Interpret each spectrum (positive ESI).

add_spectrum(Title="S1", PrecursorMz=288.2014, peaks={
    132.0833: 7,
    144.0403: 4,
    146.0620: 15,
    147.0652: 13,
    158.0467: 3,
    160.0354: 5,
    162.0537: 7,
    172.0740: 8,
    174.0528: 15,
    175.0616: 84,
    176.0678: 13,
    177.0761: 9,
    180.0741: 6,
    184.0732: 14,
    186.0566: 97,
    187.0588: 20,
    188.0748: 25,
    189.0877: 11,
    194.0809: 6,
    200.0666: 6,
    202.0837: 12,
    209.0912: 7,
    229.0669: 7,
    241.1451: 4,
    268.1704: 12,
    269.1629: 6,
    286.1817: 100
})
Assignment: Reads as calcium adduct ion (CaC17H30N+). Retention 347 s.

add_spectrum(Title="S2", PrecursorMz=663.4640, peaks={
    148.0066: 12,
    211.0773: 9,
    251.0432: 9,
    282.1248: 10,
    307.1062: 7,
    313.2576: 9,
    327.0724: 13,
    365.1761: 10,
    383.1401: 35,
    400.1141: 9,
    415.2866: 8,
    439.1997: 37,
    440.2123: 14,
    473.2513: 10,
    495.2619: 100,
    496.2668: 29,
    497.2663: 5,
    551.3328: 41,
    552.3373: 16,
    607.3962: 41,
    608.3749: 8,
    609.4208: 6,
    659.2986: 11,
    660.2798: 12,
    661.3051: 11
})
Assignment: [M+H]+ of C42H63O4P, probably Tris(2,4-di-tert-butylphenyl)phosphate, CC(C)(C)c1ccc(OP(=O)(Oc2ccc(C(C)(C)C)cc2C(C)(C)C)Oc2ccc(C(C)(C)C)cc2C(C)(C)C)c(C(C)(C)C)c1. Likely class: Organic phosphoric acids and derivatives. Retention 370 s.
Annotated peaks: m/z 607.3962 C38H56O4P+ loss of C4H8; m/z 551.3328 C34H48O4P+; m/z 495.2619 C30H40O4P+; m/z 439.1997 C26H32O4P+; m/z 383.1401 C22H24O4P+; m/z 307.1062 C16H20O4P+
Candidates for C42H63O4P [M+H]+, with the chance of each: Tris(2,4-di-tert-butylphenyl)phosphate, CC(C)(C)c1ccc(OP(=O)(Oc2ccc(C(C)(C)C)cc2C(C)(C)C)Oc2ccc(C(C)(C)C)cc2C(C)(C)C)c(C(C)(C)C)c1 (80%); not listed (20%)

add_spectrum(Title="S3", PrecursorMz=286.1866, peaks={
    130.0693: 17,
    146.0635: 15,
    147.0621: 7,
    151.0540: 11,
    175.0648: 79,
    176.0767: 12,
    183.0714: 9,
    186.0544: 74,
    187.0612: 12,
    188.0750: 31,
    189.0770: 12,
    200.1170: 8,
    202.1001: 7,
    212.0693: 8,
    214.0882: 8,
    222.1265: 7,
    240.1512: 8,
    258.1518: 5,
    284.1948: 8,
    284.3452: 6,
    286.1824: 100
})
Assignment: Reads as calcium adduct ion (CaC17H28N+). This scan alone may not settle the call. Retention 370 s.

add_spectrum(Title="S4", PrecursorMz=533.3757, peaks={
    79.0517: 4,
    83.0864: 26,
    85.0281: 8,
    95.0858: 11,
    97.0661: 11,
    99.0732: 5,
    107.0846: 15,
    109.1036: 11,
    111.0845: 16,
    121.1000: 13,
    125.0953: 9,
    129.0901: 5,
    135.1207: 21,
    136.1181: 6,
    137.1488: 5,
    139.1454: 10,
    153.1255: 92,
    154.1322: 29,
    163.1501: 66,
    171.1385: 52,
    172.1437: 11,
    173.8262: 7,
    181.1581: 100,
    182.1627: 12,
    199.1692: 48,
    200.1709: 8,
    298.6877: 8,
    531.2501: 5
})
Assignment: [M+H]+ of C28H52O9; a weak lead is CCCCCCCCCC(CC(=O)OC(CCCCCCC)CC(=O)O)OC1OC(C)C(O)C(O)C1O or something close to it. Likely class: Fatty Acyls. Retention 351 s.
Annotated peaks: m/z 199.1692 C12H23O2+; m/z 181.1581 C12H21O+; m/z 171.1385 C10H19O2+; m/z 153.1255 C10H17O+; m/z 129.0901 C7H13O2+; m/z 125.0953 C8H13O+; m/z 121.1000 C9H13+; m/z 107.0846 C8H11+; m/z 97.0661 C6H9O+; m/z 95.0858 C7H11+; m/z 85.0281 C4H5O2+; m/z 83.0864 C6H11+
Candidates for C28H52O9 [M+H]+, with the chance of each: CCCCCCCCCC(CC(=O)OC(CCCCCCC)CC(=O)O)OC1OC(C)C(O)C(O)C1O (26%); CCCCCCCCCC(CC(=O)O)OC(=O)CC(CCCCCCC)OC1OC(C)C(O)C(O)C1O (18%); not listed (56%)

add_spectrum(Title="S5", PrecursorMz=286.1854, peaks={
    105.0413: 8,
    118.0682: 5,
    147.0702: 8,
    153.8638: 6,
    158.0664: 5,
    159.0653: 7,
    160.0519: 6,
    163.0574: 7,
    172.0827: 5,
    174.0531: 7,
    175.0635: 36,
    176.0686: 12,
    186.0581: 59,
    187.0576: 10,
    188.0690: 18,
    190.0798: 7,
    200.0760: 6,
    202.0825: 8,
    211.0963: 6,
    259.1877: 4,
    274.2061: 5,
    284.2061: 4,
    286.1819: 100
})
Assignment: Reads as calcium adduct ion (CaC15H29NNa+). This scan alone may not settle the call. Retention 383 s.

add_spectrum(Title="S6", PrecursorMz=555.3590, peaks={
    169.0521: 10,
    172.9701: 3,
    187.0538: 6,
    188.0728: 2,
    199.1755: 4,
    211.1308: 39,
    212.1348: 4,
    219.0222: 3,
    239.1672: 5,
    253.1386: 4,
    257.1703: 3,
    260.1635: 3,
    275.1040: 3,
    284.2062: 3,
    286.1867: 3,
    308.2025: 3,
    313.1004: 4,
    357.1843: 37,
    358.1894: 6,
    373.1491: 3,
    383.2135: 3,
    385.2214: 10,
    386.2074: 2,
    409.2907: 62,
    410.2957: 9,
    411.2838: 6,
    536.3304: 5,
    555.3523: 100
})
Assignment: [M+Na]+ of C28H52O9; a weak lead is CCCCCCCCCC(CC(=O)O)OC(=O)CC(CCCCCCC)OC1OC(C)C(O)C(O)C1O or something close to it. Likely class: Fatty Acyls. Retention 351 s.
Annotated peaks: m/z 555.3523 precursor; m/z 409.2907 C22H42NaO5+; m/z 373.1491 C15H26NaO9+; m/z 357.1843 C16H30NaO7+; m/z 257.1703 C12H26NaO4+; m/z 253.1386 C12H22NaO4+
Candidates for C28H52O9 [M+Na]+, with the chance of each: CCCCCCCCCC(CC(=O)O)OC(=O)CC(CCCCCCC)OC1OC(C)C(O)C(O)C1O (41%); CCCCCCCCCC(CC(=O)OC(CCCCCCC)CC(=O)O)OC1OC(C)C(O)C(O)C1O (14%); not listed (45%)

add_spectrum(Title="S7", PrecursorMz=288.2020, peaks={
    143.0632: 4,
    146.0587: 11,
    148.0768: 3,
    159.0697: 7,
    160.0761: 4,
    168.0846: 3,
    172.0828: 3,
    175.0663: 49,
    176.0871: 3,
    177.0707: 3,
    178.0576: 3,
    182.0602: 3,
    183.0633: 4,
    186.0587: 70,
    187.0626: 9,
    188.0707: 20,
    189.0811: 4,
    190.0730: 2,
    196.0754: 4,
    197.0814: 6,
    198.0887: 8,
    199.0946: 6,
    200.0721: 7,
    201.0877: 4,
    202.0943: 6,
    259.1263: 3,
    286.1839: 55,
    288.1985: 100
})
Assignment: Reads as magnesium adduct ion (MgC14H29N2ONa+). Retention 357 s.

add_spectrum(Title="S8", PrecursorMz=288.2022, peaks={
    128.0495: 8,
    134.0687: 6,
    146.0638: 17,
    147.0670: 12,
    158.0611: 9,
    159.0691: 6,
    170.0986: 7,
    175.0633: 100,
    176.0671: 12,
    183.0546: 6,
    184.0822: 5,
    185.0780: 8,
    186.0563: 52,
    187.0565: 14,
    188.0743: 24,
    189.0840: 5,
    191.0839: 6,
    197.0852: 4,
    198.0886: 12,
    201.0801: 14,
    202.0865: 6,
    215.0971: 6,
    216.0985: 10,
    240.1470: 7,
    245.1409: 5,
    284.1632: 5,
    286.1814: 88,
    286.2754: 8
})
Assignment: Reads as calcium adduct ion (CaC17H30N+). Retention 351 s.

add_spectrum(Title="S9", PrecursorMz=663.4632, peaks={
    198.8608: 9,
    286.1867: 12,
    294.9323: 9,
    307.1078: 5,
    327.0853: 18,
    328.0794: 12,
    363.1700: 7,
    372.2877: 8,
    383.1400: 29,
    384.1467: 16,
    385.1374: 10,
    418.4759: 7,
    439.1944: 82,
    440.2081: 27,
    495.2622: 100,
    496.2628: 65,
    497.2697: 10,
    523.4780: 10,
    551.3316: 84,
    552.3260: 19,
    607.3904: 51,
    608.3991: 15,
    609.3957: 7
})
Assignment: [M+H]+ of C42H63O4P, probably Tris(2,4-di-tert-butylphenyl)phosphate, CC(C)(C)c1ccc(OP(=O)(Oc2ccc(C(C)(C)C)cc2C(C)(C)C)Oc2ccc(C(C)(C)C)cc2C(C)(C)C)c(C(C)(C)C)c1. Retention 379 s.
Annotated peaks: m/z 607.3904 C38H56O4P+ loss of C4H8; m/z 551.3316 C34H48O4P+; m/z 495.2622 C30H40O4P+; m/z 383.1400 C22H24O4P+; m/z 307.1078 C16H20O4P+
Candidates for C42H63O4P [M+H]+, with the chance of each: Tris(2,4-di-tert-butylphenyl)phosphate, CC(C)(C)c1ccc(OP(=O)(Oc2ccc(C(C)(C)C)cc2C(C)(C)C)Oc2ccc(C(C)(C)C)cc2C(C)(C)C)c(C(C)(C)C)c1 (82%); not listed (18%)

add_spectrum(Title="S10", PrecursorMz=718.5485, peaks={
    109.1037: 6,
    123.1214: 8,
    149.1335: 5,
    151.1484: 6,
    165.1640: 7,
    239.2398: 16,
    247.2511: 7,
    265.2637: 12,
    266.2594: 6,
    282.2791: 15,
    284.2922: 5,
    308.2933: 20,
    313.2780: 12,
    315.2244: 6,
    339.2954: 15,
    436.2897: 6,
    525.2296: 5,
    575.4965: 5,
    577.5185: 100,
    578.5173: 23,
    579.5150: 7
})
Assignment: Ion formula probably C39H77NO8P+. This scan alone may not settle the call. Retention 358 s.
Annotated peaks: m/z 579.5150 C33H72O5P+; m/z 578.5173 C36H68NO4+; m/z 577.5185 C37H69O4+; m/z 308.2933 C20H38NO+; m/z 284.2922 C18H38NO+; m/z 282.2791 C18H36NO+; m/z 165.1640 C12H21+; m/z 151.1484 C11H19+; m/z 149.1335 C11H17+

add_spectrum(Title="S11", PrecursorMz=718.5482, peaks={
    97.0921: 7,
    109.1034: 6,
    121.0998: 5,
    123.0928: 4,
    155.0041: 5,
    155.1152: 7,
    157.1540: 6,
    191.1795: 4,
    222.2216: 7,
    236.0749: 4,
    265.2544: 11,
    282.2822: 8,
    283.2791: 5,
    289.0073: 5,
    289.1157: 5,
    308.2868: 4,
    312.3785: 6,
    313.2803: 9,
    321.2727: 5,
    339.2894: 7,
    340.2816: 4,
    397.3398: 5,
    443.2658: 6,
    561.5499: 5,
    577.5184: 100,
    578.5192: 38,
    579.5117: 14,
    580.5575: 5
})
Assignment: Ion formula probably C39H77NO8P+. This scan alone may not settle the call. Retention 364 s.
Annotated peaks: m/z 579.5117 C33H72O5P+; m/z 577.5184 C37H69O4+; m/z 340.2816 C20H38NO3+; m/z 339.2894 C21H39O3+; m/z 282.2822 C18H36NO+; m/z 265.2544 C18H33O+; m/z 222.2216 C15H28N+; m/z 191.1795 C14H23+; m/z 121.0998 C9H13+

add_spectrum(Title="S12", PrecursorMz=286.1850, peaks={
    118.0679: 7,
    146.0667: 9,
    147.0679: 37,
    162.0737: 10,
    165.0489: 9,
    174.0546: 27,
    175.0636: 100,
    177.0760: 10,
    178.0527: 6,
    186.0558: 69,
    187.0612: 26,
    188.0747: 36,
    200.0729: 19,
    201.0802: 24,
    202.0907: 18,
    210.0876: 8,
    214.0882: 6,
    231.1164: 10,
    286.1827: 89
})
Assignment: Ion C18H24NO2+, likely [M+H]+ of C18H23NO2; structure open. Retention 372 s.
Annotated peaks: m/z 286.1827 precursor; m/z 214.0882 C13H12NO2+ loss of C5H12; m/z 200.0729 C12H10NO2+ loss of C6H14; m/z 186.0558 C11H8NO2+; m/z 174.0546 C10H8NO2+
Candidates for C18H23NO2 [M+H]+, with the chance of each: 1-hydroxy-2-(non-1-en-1-yl)quinolin-4-one, CCCCCCCC=Cc1cc(=O)c2ccccc2n1O (23%); not listed (77%)

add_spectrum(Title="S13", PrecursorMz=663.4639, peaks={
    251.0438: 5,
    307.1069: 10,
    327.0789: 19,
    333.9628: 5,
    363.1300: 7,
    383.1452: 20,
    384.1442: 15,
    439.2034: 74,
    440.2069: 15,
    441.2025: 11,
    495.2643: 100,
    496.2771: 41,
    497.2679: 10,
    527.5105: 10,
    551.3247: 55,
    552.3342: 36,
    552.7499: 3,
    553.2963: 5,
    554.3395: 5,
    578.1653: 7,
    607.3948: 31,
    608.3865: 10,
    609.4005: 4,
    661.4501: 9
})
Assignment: [M+H]+ of C42H63O4P, probably Tris(2,4-di-tert-butylphenyl)phosphate, CC(C)(C)c1ccc(OP(=O)(Oc2ccc(C(C)(C)C)cc2C(C)(C)C)Oc2ccc(C(C)(C)C)cc2C(C)(C)C)c(C(C)(C)C)c1. Likely class: Organic phosphoric acids and derivatives. Retention 383 s.
Annotated peaks: m/z 607.3948 C38H56O4P+ loss of C4H8; m/z 551.3247 C34H48O4P+; m/z 495.2643 C30H40O4P+; m/z 439.2034 C26H32O4P+; m/z 307.1069 C16H20O4P+; m/z 251.0438 C12H12O4P+
Candidates for C42H63O4P [M+H]+, with the chance of each: Tris(2,4-di-tert-butylphenyl)phosphate, CC(C)(C)c1ccc(OP(=O)(Oc2ccc(C(C)(C)C)cc2C(C)(C)C)Oc2ccc(C(C)(C)C)cc2C(C)(C)C)c(C(C)(C)C)c1 (81%); not listed (19%)

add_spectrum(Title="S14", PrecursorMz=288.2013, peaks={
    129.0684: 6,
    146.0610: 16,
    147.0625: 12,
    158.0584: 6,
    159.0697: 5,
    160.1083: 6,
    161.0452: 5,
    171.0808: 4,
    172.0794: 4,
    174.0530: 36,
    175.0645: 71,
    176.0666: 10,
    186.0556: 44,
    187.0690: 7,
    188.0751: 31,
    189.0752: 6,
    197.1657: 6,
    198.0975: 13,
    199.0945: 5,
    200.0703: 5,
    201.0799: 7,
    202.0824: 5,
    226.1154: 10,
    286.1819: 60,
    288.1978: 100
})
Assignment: Reads as calcium adduct ion (CaC17H30N+). Retention 362 s.

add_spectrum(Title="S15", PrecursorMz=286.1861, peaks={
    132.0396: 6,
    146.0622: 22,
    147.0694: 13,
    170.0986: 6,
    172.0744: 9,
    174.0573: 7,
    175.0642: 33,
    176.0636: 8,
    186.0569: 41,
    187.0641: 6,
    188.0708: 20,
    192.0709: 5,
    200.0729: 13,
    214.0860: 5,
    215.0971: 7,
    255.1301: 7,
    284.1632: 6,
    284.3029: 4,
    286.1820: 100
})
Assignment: Reads as calcium adduct ion (CaC17H28N+). Retention 378 s.

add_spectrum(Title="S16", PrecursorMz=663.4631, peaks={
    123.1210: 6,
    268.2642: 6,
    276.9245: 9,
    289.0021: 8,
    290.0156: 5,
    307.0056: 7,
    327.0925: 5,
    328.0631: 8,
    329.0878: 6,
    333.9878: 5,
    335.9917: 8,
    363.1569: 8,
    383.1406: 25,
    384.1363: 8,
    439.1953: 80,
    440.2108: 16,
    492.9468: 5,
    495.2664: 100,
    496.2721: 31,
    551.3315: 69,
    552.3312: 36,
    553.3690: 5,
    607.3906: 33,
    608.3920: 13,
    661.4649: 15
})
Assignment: [M+H]+ of C42H63O4P, probably Tris(2,4-di-tert-butylphenyl)phosphate, CC(C)(C)c1ccc(OP(=O)(Oc2ccc(C(C)(C)C)cc2C(C)(C)C)Oc2ccc(C(C)(C)C)cc2C(C)(C)C)c(C(C)(C)C)c1. Likely class: Organic phosphoric acids and derivatives. Retention 391 s.
Annotated peaks: m/z 607.3906 C38H56O4P+ loss of C4H8; m/z 551.3315 C34H48O4P+; m/z 495.2664 C30H40O4P+; m/z 383.1406 C22H24O4P+
Candidates for C42H63O4P [M+H]+, with the chance of each: Tris(2,4-di-tert-butylphenyl)phosphate, CC(C)(C)c1ccc(OP(=O)(Oc2ccc(C(C)(C)C)cc2C(C)(C)C)Oc2ccc(C(C)(C)C)cc2C(C)(C)C)c(C(C)(C)C)c1 (82%); not listed (18%)

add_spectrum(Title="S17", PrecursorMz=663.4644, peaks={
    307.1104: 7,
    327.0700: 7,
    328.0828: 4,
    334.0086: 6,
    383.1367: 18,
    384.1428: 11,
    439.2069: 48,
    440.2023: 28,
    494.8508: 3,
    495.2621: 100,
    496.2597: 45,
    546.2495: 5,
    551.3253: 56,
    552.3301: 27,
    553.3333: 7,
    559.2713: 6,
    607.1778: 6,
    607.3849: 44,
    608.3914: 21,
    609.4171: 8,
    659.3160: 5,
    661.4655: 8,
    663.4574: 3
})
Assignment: [M+H]+ of C42H63O4P, probably Tris(2,4-di-tert-butylphenyl)phosphate, CC(C)(C)c1ccc(OP(=O)(Oc2ccc(C(C)(C)C)cc2C(C)(C)C)Oc2ccc(C(C)(C)C)cc2C(C)(C)C)c(C(C)(C)C)c1. Retention 393 s.
Annotated peaks: m/z 663.4574 precursor; m/z 607.3849 C38H56O4P+ loss of C4H8; m/z 551.3253 C34H48O4P+; m/z 495.2621 C30H40O4P+; m/z 439.2069 C26H32O4P+; m/z 383.1367 C22H24O4P+
Candidates for C42H63O4P [M+H]+, with the chance of each: Tris(2,4-di-tert-butylphenyl)phosphate, CC(C)(C)c1ccc(OP(=O)(Oc2ccc(C(C)(C)C)cc2C(C)(C)C)Oc2ccc(C(C)(C)C)cc2C(C)(C)C)c(C(C)(C)C)c1 (83%); not listed (17%)

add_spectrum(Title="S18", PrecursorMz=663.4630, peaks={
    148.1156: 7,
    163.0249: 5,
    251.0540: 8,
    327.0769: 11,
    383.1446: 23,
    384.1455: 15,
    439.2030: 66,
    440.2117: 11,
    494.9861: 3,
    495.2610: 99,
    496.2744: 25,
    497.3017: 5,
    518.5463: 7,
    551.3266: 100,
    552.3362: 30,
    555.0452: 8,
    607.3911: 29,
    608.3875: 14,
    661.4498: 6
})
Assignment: [M+H]+ of C42H63O4P, probably Tris(2,4-di-tert-butylphenyl)phosphate, CC(C)(C)c1ccc(OP(=O)(Oc2ccc(C(C)(C)C)cc2C(C)(C)C)Oc2ccc(C(C)(C)C)cc2C(C)(C)C)c(C(C)(C)C)c1. Retention 381 s.
Annotated peaks: m/z 607.3911 C38H56O4P+ loss of C4H8; m/z 551.3266 C34H48O4P+; m/z 495.2610 C30H40O4P+; m/z 439.2030 C26H32O4P+; m/z 383.1446 C22H24O4P+
Candidates for C42H63O4P [M+H]+, with the chance of each: Tris(2,4-di-tert-butylphenyl)phosphate, CC(C)(C)c1ccc(OP(=O)(Oc2ccc(C(C)(C)C)cc2C(C)(C)C)Oc2ccc(C(C)(C)C)cc2C(C)(C)C)c(C(C)(C)C)c1 (83%); not listed (17%)

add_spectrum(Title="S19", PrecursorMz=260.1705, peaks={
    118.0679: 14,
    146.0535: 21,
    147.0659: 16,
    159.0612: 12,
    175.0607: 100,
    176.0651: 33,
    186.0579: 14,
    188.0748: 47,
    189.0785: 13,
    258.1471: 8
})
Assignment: Reads as calcium adduct ion (CaC15H26N+). This scan alone may not settle the call. Retention 345 s.

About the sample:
Organism: Pseudomonas aeruginosa
Instrument: microTOF LC
Study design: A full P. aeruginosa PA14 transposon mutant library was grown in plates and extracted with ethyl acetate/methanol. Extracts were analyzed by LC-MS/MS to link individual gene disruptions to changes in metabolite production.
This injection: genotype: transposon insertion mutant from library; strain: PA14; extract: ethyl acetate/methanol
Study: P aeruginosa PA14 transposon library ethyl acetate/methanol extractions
